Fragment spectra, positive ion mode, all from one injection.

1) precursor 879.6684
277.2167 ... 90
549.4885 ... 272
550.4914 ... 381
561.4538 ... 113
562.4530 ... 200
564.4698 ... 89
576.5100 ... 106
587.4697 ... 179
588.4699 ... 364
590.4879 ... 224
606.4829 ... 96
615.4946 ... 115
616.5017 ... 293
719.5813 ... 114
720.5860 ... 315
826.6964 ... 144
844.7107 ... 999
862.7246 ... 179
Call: Composition C53H92NaO8+; not identified further. This ion alone may not settle the call. Estimated probability 0.90. Observed at 8.2 min.

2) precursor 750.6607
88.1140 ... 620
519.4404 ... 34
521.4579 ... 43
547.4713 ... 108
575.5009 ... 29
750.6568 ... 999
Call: Ion formula probably C46H88NO6+. This scan alone may not settle the call. Observed at 8.4 min.

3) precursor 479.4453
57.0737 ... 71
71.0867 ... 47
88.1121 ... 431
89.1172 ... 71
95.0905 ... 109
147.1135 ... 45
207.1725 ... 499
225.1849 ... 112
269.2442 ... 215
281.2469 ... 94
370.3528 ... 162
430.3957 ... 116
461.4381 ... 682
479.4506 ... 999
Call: Losses from the precursor: H2O to 461.4381. Fragments with one fitting formula: 88.1121 C5H14N+. Observed at 6.9 min.

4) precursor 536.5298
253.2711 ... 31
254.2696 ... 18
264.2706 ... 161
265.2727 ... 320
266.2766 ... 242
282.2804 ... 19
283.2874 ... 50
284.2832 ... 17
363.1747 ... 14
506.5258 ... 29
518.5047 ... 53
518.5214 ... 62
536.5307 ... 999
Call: Ion formula probably C35H68NO2+. The selected precursor is its M+2 isotope peak. Observed at 7.1 min.

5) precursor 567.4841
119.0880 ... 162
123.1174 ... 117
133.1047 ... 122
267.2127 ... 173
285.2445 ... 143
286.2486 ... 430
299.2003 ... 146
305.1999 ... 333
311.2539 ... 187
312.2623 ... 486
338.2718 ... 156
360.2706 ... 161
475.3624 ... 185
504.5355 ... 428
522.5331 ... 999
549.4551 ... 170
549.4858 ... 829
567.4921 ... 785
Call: Fragments with one fitting formula: 123.1174 C9H15+. Observed at 6.9 min.

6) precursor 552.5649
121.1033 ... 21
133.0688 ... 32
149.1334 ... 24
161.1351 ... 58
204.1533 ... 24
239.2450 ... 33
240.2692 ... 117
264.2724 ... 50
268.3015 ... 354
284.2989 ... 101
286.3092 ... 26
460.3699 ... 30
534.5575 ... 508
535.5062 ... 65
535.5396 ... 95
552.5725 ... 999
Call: Losses from the precursor: NH3 to 535.5396, H2O to 534.5575. Observed at 7.9 min.

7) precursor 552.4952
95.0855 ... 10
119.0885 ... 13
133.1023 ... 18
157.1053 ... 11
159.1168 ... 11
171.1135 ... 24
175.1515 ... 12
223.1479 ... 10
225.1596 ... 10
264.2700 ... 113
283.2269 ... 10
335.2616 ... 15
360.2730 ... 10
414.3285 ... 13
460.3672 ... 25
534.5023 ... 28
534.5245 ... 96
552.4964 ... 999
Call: Fragments with one fitting formula: 159.1168 C12H15+, 133.1023 C10H13+, 95.0855 C7H11+. Observed at 7.4 min.

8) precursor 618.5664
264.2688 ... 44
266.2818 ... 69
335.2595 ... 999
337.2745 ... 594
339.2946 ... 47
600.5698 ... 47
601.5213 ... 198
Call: Formula candidates: C36H76NO6+, score 0.70. The first would be C36H72O6 as [M+NH4]+. Observed at 7.7 min.

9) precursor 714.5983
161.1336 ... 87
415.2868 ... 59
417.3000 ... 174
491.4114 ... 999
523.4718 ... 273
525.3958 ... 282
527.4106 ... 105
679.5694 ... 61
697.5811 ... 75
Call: Ion formula probably C43H81NNaO5+. This ion alone may not settle the call. Estimated probability 0.88. Observed at 8.0 min.

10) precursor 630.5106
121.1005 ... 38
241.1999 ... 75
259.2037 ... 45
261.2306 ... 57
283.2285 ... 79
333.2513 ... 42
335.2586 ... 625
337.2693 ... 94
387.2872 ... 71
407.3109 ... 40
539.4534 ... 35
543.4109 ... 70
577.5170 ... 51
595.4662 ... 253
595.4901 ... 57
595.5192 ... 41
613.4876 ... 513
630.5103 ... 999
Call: Losses from the precursor: NH3 to 613.4876. Fragments with one fitting formula: 121.1005 C9H13+. Observed at 6.4 min.

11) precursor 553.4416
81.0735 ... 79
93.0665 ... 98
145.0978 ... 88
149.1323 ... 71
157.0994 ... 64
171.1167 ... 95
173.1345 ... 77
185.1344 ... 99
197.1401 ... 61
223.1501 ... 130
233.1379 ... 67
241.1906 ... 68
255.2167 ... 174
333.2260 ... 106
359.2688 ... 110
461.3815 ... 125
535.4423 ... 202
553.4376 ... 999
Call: Fragments with one fitting formula: 171.1167 C13H15+, 149.1323 C11H17+. Observed at 6.5 min.

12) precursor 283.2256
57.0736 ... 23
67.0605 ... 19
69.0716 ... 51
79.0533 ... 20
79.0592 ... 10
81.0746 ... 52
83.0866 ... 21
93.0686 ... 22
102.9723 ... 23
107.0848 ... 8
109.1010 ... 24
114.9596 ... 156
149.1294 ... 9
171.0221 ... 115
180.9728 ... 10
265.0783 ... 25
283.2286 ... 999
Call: Fragments with one fitting formula: 109.1010 C8H13+, 83.0866 C6H11+. Observed at 6.8 min.

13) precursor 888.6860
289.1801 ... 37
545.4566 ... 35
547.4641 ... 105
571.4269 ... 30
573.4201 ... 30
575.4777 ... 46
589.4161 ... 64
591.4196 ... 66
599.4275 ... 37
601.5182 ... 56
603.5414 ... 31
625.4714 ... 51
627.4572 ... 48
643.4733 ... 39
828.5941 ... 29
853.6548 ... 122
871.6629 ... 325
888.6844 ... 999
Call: Losses from the precursor: NH3 to 871.6629, H2O + NH3 to 853.6548. Observed at 7.4 min.

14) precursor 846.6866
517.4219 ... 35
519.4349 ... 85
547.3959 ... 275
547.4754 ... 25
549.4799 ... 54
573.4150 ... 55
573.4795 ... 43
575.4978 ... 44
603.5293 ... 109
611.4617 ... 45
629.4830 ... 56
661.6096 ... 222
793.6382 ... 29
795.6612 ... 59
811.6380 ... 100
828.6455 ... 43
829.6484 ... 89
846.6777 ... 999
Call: Ion formula probably C51H92NO8+. This scan alone may not settle the call. Observed at 7.9 min.

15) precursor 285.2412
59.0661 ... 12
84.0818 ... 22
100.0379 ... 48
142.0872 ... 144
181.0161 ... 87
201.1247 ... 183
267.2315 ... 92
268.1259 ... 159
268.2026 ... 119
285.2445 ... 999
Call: Losses from the precursor: H2O to 267.2315. Fragments with one fitting formula: 84.0818 C5H10N+. Observed at 7.7 min.

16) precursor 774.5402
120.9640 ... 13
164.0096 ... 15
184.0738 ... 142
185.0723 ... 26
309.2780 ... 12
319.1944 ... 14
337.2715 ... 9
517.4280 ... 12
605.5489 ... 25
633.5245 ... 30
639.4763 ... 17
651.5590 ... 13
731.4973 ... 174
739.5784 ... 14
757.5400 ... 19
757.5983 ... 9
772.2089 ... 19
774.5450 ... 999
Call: Ion formula probably C43H78NNaO7P+. Estimated probability 0.77. Observed at 7.2 min.

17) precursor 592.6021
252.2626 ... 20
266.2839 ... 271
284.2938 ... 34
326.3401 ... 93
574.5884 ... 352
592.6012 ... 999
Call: Fragment formulas: 326.3401 C21H44NO+, 284.2938 C18H38NO+, 266.2839 C18H36N+. Composition C39H78NO2+; not identified further. Estimated probability 1.00. Observed at 8.2 min.

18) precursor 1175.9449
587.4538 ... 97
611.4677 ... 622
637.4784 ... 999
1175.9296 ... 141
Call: Composition C72H128NaO10+; not identified further. This ion alone may not settle the call. Much of the strong signal is not assigned to this ion. Observed at 6.8 min.

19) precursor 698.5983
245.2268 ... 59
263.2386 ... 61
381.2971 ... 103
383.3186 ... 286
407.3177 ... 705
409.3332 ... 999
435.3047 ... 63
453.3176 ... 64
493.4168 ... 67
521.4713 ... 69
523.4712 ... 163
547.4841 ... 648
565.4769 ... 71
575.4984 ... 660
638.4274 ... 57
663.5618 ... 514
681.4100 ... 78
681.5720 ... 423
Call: Losses from the precursor: NH3 to 681.5720, H2O + NH3 to 663.5618. Observed at 6.8 min.

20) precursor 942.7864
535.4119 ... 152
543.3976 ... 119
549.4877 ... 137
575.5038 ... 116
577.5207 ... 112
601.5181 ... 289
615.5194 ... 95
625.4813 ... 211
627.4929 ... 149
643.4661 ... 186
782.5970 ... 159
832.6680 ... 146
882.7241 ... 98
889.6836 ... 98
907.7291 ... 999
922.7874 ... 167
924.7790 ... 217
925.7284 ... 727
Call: Ion formula probably C55H109NO8P+. Observed at 8.7 min.

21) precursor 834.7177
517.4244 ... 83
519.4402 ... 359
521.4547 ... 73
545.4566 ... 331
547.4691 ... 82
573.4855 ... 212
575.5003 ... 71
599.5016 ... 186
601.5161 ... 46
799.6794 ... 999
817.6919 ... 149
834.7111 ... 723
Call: Losses from the precursor: NH3 to 817.6919, H2O + NH3 to 799.6794. Observed at 8.3 min.

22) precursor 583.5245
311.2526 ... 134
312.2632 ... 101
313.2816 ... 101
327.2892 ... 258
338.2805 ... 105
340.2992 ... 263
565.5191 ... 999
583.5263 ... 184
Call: Peaks explained: 565.5191 C36H69O4+, 327.2892 C20H39O3+. Ion formula probably C36H71O5+. Observed at 8.0 min.

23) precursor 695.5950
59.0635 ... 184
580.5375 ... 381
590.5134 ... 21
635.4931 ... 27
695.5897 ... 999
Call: Ion formula probably C41H79N2O6+. This ion alone may not settle the call. Observed at 8.3 min.

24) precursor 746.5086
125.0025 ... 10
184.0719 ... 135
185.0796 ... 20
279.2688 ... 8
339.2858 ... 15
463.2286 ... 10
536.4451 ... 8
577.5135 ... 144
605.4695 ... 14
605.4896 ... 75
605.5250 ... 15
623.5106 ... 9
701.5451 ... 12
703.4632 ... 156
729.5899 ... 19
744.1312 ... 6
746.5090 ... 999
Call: Fragment formulas: 703.4632 C39H69NaO7P+, 185.0796 C7H14NaO4+. Ion formula probably C41H74NNaO7P+. Likely class: Glycerophospholipids. Estimated probability 0.74. Observed at 6.6 min.

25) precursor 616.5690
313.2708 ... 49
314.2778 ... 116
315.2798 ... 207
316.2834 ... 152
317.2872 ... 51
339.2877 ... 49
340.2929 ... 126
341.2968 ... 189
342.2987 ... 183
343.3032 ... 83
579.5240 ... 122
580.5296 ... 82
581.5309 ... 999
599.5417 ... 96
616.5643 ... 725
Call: Formula candidates: C40H74NO3+, score 0.30; C37H78NO3S+, score 0.09. Losses from the precursor: H2O + NH3 to 581.5309. Observed at 7.9 min.

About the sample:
Species: Homo sapiens
Time: 7 days
Dose: 1 uM
Method: positive ion mode
Material: white adipose tissue
Title: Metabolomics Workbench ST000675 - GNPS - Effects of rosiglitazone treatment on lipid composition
